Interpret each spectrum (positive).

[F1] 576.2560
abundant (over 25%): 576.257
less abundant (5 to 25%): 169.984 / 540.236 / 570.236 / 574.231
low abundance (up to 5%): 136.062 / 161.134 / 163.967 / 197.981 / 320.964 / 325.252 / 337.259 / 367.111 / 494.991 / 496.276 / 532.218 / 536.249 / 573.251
Mass differences fit 2 H2O to 540.236. Elutes at 333 s.

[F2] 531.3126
abundant (over 25%): 148.004 / 460.270 [C23H42NO6S+ (C3H5NO lost)] / 496.271 [C26H42NO6S+ (H2O + NH3 lost)] / 497.283
less abundant (5 to 25%): 126.022 [C2H8NO3S+] / 157.100 [C12H13+] / 159.119 [C9H19S+] / 175.109 / 211.148 [C16H19+] / 215.149 / 223.151 [C14H23S+] / 227.138 [C11H19N2O3+] / 307.243 / 335.239 / 404.058 / 478.253 / 480.266 / 514.286 [C26H44NO7S+ (NH3 lost)]
Likely formula C26H43NO7S ([M+NH4]+, ion C26H47N2O7S+). This scan alone may not settle the call. Confidence 0.71. Elutes at 339 s.
Possible structures for C26H43NO7S [M+NH4]+ (probability): 7-oxo-taurodeoxycholate, CC(CCC(=O)NCCS(=O)(=O)O)C1CCC2C3C(=O)CC4CC(O)CCC4(C)C3CC(O)C12C (10%); something else (90%)

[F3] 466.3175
abundant (over 25%): 337.252 [C24H33O+] / 412.281 / 430.296 [C26H40NO4+ (2 H2O lost)] / 466.315 [C26H44NO6+ (precursor)]
less abundant (5 to 25%): 133.097 / 145.101 [C11H13+] / 173.099 / 227.182 / 255.843 / 269.995 / 307.929 / 328.163 / 374.435 / 406.991 / 413.307 / 431.298 / 448.311 / 454.301
[M+H]+ of C26H43NO6; a weak lead is glycocholic acid, CC(CCC(=O)NCC(=O)O)C1CCC2C3C(O)CC4CC(O)CCC4(C)C3CC(O)C12C or something close to it. Likely class: Steroids and steroid derivatives. Confidence 0.61. Elutes at 377 s.

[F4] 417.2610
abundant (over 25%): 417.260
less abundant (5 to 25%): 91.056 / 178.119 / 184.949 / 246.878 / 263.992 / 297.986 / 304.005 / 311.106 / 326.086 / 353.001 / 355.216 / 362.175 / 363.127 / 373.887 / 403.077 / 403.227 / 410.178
Ion formula probably C23H38NaO5+. Another ion of the same compound would help confirm this. Elutes at 383 s.

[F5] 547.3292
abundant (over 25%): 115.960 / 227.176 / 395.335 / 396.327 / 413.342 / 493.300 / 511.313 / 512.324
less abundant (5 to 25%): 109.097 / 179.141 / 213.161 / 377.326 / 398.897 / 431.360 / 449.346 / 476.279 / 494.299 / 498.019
Likely formula C28H50O8S ([M+H]+, ion C28H51O8S+). Some main peaks are unassigned, so the spectrum may be mixed. Elutes at 420 s.

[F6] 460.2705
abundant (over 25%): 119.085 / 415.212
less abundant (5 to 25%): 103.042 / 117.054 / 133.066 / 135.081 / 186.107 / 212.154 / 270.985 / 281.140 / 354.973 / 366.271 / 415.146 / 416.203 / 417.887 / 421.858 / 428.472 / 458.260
Formula candidates: C26H38NO6+ 0.30. Mass differences fit C2H7N to 415.212. Elutes at 453 s.

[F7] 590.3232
abundant (over 25%): 146.981 [C2H5NaO4P+] / 184.073 / 385.280 / 590.323 [C30H50NNaO7P+ (precursor)]
less abundant (5 to 25%): 79.054 [C6H7+] / 86.097 [C5H12N+] / 133.094 / 145.110 / 200.170 / 218.863 / 293.043 / 325.280 / 434.274 / 467.974 / 505.214 / 531.250 [C27H41NaO7P+ (C3H9N lost)] / 532.259 / 587.310
Tentatively the lipid LPC 22:6 (C30H50NO7P, [M+Na]+). This scan alone may not settle the call. Confidence 0.53. Elutes at 489 s.

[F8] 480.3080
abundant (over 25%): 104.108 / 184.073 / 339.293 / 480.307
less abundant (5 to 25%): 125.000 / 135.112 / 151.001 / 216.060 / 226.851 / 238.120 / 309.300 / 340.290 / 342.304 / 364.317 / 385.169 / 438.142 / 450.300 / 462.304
Ion formula probably C23H47NO7P+. Elutes at 519 s.

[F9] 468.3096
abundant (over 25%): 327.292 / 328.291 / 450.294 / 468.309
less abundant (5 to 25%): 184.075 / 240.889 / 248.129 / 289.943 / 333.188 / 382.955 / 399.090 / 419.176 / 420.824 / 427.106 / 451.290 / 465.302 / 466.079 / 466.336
Ion formula probably C22H47NO7P+. Some main peaks are unassigned, so the spectrum may be mixed. Elutes at 528 s.

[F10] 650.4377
abundant (over 25%): 184.073 [C5H15NO4P+] / 650.438 [C33H65NO9P+ (precursor)]
less abundant (5 to 25%): 264.265 / 337.125 / 632.642
low abundance (up to 5%): 124.990 / 179.054 / 185.085 / 221.118 / 227.002 / 420.250 / 425.236 / 425.276 / 454.277 / 538.187 / 568.278 / 570.645 / 611.875
Likely the lipid PC 25:1;O (C33H64NO9P, [M+H]+). Confidence 0.75. Elutes at 587 s.

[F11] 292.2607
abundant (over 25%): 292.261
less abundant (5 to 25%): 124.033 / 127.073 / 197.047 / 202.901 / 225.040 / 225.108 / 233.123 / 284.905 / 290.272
Ion formula probably C17H35NNaO+. Another ion of the same compound would help confirm this. Elutes at 654 s.

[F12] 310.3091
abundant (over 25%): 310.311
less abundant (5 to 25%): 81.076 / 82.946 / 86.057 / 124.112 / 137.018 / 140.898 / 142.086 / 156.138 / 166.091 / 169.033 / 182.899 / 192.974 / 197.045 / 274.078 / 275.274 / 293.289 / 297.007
Ion formula probably C20H40NO+. This scan alone may not settle the call. Elutes at 669 s.

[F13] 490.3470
abundant (over 25%): 305.131 [C17H22O3P+] / 361.195 [C21H30O3P+] / 417.260 / 473.317 [C29H46O3P+ (NH3 lost)]
less abundant (5 to 25%): 249.068 / 256.897 / 293.102 / 296.856 / 318.132 / 352.917 / 362.195 / 363.176 / 365.146 / 418.257 / 420.046 / 448.736 / 474.322 / 487.367
Ion formula probably C29H49NO3P+. Another ion of the same compound would help confirm this. Confidence 0.51. Elutes at 724 s.

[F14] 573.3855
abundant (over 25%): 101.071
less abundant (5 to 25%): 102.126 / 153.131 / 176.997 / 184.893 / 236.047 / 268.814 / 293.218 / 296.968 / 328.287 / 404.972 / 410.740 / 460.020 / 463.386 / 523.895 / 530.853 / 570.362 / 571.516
No annotation. Elutes at 724 s.

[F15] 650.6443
abundant (over 25%): 264.270 [C18H34N+] / 632.632 [C42H82NO2+ (H2O lost)] / 633.636
less abundant (5 to 25%): 107.953 / 222.966 / 253.268 / 265.268 / 266.276 / 281.310 / 282.284 / 283.010 / 284.816 / 330.795 / 405.871 / 552.110 / 608.895 / 632.555 / 647.439
Likely the lipid Cer 42:1;O2 (C42H83NO3, [M+H]+). Confidence 0.75. Elutes at 737 s.

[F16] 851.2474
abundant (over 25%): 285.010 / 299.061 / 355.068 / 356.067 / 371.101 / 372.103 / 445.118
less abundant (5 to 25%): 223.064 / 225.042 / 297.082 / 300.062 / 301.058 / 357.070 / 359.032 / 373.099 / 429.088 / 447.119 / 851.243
Likely siloxane background ion. Confidence 0.95. Elutes at 772 s.

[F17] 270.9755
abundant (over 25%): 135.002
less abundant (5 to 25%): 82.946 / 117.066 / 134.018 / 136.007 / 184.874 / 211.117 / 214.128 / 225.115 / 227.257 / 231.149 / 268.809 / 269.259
Formula candidates: C10H8ClN2OS2+ 0.14. Elutes at 780 s.

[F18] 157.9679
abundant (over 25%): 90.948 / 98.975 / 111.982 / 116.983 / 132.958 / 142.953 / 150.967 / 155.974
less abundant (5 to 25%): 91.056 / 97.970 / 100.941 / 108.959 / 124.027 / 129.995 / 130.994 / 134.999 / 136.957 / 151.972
Likely inorganic or metal-containing ion. Confidence 0.80. Elutes at 899 s.

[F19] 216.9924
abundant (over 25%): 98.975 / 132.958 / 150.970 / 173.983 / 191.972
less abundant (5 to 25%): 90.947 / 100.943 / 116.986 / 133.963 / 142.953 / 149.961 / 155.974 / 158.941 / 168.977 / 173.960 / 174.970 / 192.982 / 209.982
Likely inorganic or metal-containing ion. Confidence 0.80. Elutes at 899 s.

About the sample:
MS platform: maXis
Run type: pooled QC
Dataset: CalTech murine model autism study
